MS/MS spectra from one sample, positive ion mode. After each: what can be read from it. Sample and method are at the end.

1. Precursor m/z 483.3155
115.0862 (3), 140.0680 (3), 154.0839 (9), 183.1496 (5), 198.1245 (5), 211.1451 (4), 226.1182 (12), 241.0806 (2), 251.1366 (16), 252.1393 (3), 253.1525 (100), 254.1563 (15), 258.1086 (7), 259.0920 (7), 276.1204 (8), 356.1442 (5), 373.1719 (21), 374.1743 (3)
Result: Ion formula probably C22H44N4NaO6+. This ion alone may not settle the call. Estimated probability 0.69. Retention 1.2 min.
Peak formulas, by exact mass: 154.0839: C6H13NNaO2+; 183.1496: C10H19N2O+; 226.1182: C10H16N3O3+; 251.1366: C11H20N2NaO3+; 253.1525: C11H22N2NaO3+; 258.1086: C10H16N3O5+; 259.0920: C10H15N2O6+

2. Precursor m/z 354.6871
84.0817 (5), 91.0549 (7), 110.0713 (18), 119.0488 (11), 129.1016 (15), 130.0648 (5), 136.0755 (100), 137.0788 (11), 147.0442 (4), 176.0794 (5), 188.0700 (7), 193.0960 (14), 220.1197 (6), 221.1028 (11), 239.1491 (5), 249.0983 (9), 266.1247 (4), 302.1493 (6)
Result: Small ions: 136.0755 C8H10NO+, 119.0488 C8H7O+, 110.0713 C5H8N3+. Often a marker: 136.0755 (tyrosine immonium), 110.0713 (histidine immonium); isomers are possible. No confident formula. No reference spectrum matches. Retention 3.2 min.

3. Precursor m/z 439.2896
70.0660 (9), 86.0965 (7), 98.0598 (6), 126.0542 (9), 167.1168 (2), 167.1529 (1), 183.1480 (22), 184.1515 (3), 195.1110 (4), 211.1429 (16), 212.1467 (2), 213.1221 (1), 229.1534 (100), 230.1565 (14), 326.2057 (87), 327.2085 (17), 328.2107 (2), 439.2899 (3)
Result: Small ions: 98.0598 C5H8NO+, 86.0965 C5H12N+. No confident formula. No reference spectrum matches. Retention 3.7 min.

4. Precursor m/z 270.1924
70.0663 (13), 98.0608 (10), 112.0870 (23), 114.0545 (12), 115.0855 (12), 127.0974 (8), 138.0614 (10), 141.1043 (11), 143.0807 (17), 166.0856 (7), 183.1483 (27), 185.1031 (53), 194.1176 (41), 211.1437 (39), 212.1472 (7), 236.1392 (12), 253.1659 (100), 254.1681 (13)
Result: Ion formula probably C12H24N5O2+. Estimated probability 0.70. Retention 3.1 min.
Peak formulas, by exact mass: 98.0608: C5H8NO+; 112.0870: C5H10N3+; 114.0545: C5H8NO2+; 127.0974: C5H11N4+; 143.0807: C6H11N2O2+; 166.0856: C9H12NO2+; 183.1483: C10H19N2O+; 185.1031: C7H13N4O2+; 211.1437: C11H19N2O2+; 253.1659: C12H21N4O2+

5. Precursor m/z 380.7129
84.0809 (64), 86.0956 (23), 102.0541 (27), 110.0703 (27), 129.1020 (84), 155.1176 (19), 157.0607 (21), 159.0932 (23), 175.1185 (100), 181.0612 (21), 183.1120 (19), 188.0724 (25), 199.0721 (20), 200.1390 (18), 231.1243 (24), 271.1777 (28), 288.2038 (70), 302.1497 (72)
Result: Small ions: 157.0607 C6H9N2O3+, 155.1176 C8H15N2O+, 84.0809 C5H10N+. Often a marker: 84.0809 (lysine or pipecolate immonium); isomers are possible. No confident formula. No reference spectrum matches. Retention 3.0 min.

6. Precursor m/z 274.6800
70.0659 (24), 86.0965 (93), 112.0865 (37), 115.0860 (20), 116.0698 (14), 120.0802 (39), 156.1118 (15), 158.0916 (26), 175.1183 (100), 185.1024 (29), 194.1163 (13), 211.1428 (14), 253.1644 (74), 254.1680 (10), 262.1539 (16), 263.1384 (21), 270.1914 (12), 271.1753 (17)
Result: No confident formula. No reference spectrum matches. Retention 3.7 min.

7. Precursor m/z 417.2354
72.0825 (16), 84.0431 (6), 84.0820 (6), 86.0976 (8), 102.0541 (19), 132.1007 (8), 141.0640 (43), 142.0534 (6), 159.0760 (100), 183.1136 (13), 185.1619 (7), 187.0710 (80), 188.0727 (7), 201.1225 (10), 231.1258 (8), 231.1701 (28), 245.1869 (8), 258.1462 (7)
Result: Ion C18H33N4O7+, likely [M+H]+ of C18H32N4O7; structure open. Estimated probability 0.82. Retention 3.0 min.
Peak formulas, by exact mass: 102.0541: C4H8NO2+; 159.0760: C6H11N2O3+; 183.1136: C9H15N2O2+; 187.0710: C7H11N2O4+; 201.1225: C9H17N2O3+; 231.1701: C11H23N2O3+; 245.1869: C12H25N2O3+

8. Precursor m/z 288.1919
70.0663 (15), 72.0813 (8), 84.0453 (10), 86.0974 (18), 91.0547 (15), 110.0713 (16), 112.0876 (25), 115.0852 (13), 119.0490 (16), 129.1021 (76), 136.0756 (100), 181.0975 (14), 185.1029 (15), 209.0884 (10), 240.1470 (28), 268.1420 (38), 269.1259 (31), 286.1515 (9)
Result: Small ions: 136.0756 C8H10NO+, 110.0713 C5H8N3+. Often a marker: 136.0756 (tyrosine immonium), 110.0713 (histidine immonium); isomers are possible. Ranked ion formulas (unconfirmed): C13H26N3O4+ 0.10. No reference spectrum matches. Retention 2.6 min.

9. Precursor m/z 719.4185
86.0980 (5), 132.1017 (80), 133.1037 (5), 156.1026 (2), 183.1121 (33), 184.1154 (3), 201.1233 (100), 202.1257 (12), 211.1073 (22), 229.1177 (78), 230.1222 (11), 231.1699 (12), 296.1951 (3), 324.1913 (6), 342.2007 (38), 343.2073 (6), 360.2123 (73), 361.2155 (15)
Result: Ion formula probably C32H59N6O12+. Estimated probability 0.61. Retention 2.6 min.
Peak formulas, by exact mass: 132.1017: C6H14NO2+; 183.1121: C9H15N2O2+; 201.1233: C9H17N2O3+; 211.1073: C10H15N2O3+; 229.1177: C10H17N2O4+; 231.1699: C11H23N2O3+; 324.1913: C16H26N3O4+; 342.2007: C14H26N6O4+•; 343.2073: C13H31N2O8+; 360.2123: C16H30N3O6+

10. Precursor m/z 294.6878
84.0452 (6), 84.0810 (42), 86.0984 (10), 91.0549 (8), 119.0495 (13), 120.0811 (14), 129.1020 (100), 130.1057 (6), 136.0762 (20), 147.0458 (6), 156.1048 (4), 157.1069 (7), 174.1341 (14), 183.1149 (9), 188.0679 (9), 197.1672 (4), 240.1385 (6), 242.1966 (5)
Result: Small ions: 84.0810 C5H10N+. Often a marker: 84.0810 (lysine or pipecolate immonium); isomers are possible. No confident formula. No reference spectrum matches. Retention 1.5 min.

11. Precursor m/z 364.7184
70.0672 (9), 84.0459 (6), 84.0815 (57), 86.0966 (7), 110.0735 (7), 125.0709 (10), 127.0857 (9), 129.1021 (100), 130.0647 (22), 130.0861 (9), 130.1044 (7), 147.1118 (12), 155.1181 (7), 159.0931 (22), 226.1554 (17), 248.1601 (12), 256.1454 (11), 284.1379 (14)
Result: Small ions: 155.1181 C8H15N2O+, 130.0861 C6H12NO2+, 130.0647 C9H8N+, 125.0709 C6H9N2O+, 86.0966 C5H12N+. Often a marker: 130.0647 (indole methylene); isomers are possible. No confident formula. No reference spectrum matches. Retention 3.1 min.

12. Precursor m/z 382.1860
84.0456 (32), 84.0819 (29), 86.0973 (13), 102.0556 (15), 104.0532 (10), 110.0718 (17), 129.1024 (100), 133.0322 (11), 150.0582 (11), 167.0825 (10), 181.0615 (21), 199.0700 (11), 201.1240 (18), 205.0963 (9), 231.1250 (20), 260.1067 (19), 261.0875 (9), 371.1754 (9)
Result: No confident formula. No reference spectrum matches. Retention 1.9 min.

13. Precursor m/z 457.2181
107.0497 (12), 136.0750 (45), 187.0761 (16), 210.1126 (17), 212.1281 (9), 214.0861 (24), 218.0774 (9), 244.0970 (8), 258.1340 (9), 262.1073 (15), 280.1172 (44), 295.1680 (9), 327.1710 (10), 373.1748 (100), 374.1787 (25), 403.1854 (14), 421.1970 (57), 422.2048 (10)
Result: Ion C21H33N2O9+, likely [M+H]+ of C21H32N2O9; structure open. Estimated probability 0.90. Retention 2.3 min.
Peak formulas, by exact mass: 107.0497: C7H7O+; 136.0750: C8H10NO+; 187.0761: C12H11O2+; 210.1126: C11H16NO3+; 212.1281: C11H18NO3+; 214.0861: C13H12NO2+; 244.0970: C14H14NO3+; 258.1340: C12H20NO5+; 262.1073: C14H16NO4+; 280.1172: C14H18NO5+; 327.1710: C19H23N2O3+; 373.1748: C20H25N2O5+; 403.1854: C21H27N2O6+; 421.1970: C21H29N2O7+; 422.2048: C21H30N2O7+•

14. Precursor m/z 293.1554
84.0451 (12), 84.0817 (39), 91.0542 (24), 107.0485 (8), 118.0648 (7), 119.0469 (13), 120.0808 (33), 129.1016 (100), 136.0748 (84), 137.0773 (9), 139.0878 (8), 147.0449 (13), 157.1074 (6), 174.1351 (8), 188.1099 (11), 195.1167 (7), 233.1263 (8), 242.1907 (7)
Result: Small ions: 174.1351 C6H16N5O+, 91.0542 C7H7+. Often a marker: 91.0542 (benzyl or tropylium); isomers are possible. No confident formula. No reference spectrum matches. Retention 1.5 min.

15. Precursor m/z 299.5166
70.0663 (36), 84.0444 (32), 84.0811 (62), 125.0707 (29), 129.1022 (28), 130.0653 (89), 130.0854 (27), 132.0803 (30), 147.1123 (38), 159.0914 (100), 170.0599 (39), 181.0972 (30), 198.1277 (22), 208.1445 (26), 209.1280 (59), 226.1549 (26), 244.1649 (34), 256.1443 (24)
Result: Small ions: 84.0811 C5H10N+, 84.0444 C4H6NO+. Often a marker: 84.0811 (lysine or pipecolate immonium), 84.0444 (glutamate or glutamine fragment); isomers are possible. No confident formula. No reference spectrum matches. Retention 3.0 min.

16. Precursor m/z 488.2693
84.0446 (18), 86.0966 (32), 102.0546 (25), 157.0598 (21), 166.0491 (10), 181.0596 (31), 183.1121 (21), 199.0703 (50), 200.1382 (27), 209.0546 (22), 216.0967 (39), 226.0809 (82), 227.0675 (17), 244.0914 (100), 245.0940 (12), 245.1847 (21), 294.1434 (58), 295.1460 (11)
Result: Ion C21H38N5O8+, likely [M+H]+ of C21H37N5O8; structure open. Retention 3.6 min.

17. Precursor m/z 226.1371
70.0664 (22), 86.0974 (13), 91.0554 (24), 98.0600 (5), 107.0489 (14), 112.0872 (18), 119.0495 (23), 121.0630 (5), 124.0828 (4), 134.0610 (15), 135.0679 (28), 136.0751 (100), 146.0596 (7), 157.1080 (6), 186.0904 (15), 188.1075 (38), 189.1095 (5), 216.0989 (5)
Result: Small ions: 157.1080 C6H13N4O+, 112.0872 C5H10N3+. No confident formula. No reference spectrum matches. Retention 1.5 min.

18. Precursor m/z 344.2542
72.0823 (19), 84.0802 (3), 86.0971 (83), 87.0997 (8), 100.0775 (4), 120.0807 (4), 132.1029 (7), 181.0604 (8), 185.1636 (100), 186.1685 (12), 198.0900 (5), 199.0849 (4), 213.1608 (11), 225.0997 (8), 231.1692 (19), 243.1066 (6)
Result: The ion is C17H34N3O4+. A better scan would help confirm this. Retention 3.8 min.

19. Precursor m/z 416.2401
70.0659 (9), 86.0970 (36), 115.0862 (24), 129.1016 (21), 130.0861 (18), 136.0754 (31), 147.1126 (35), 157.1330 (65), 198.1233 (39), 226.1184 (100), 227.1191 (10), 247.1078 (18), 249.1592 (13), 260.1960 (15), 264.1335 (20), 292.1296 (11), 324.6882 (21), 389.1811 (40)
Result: Small ions: 147.1126 C6H15N2O2+, 136.0754 C8H10NO+, 130.0861 C6H12NO2+, 115.0862 C5H11N2O+. Often a marker: 136.0754 (tyrosine immonium); isomers are possible. No confident formula. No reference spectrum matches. Retention 3.5 min.

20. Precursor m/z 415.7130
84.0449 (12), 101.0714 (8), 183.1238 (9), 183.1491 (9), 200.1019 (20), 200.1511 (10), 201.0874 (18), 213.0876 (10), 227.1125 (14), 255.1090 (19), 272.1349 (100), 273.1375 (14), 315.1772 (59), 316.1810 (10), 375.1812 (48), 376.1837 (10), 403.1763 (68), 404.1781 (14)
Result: Small ions: 101.0714 C4H9N2O+. No confident formula. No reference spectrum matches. Retention 3.2 min.

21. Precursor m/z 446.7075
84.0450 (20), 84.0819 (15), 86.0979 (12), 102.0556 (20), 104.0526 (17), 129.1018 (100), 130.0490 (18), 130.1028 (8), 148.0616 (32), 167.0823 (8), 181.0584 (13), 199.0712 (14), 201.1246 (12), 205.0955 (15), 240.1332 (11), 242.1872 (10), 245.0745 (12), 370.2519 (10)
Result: Small ions: 148.0616 C6H6N5+. No confident formula. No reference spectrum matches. Retention 2.8 min.

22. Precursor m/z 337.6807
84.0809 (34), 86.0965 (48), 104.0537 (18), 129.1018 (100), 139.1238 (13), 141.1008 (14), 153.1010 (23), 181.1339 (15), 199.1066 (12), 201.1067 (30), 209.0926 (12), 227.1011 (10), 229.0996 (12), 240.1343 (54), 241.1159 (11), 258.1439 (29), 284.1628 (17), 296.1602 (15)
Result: Small ions: 86.0965 C5H12N+, 84.0809 C5H10N+. Often a marker: 86.0965 (leucine or isoleucine immonium), 84.0809 (lysine or pipecolate immonium); isomers are possible. No confident formula. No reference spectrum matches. Retention 2.9 min.

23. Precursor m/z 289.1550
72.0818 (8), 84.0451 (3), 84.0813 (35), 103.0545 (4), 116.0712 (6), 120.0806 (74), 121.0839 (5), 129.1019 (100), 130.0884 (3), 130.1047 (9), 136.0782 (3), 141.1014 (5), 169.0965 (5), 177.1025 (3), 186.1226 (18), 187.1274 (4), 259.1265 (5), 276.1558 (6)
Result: Ion formula probably C16H21N2O3+. This spectrum alone may not be enough to confirm it. Estimated probability 0.54. Retention 0.9 min.
Peak formulas, by exact mass: 84.0813: C5H10N+; 116.0712: C5H10NO2+; 120.0806: C8H10N+; 141.1014: C7H13N2O+; 169.0965: C8H13N2O2+

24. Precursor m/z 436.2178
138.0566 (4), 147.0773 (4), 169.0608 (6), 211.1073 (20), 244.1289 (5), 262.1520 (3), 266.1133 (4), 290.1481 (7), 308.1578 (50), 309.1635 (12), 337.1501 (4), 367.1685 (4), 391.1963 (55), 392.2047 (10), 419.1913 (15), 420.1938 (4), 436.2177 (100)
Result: Ion C18H31N5NaO6+, likely [M+Na]+ of C18H31N5O6; structure open. Retention 1.3 min.

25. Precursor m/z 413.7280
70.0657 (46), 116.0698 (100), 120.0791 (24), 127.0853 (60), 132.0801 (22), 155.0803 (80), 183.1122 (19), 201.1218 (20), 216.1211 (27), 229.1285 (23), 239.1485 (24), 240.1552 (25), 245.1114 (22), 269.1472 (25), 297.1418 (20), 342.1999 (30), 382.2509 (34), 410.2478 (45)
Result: No confident formula. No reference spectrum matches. Retention 3.6 min.

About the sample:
Source given for the study: food fermentation metagenome
Mass spectrometer: maXis
Study design: Untargeted metabolomics of a wide range of commercial cheeses from the Global FoodOmics project, extracted with ethanol. The design compares cheese types and styles, with blanks and standards as controls.
Preparation in this study: Standard ethanol extraction; C18 reversed-phase UHPLC on a Bruker maXis Impact, positive polarity LC-MS/MS.
Sample metadata: method: C18 RP-UHPLC, positive, maXis Impact; material: jack cheese; extract: ethanol; food category: Cheese_cow_soft_not_bloomy
Study: GFOP - Food - Plate7 cheese
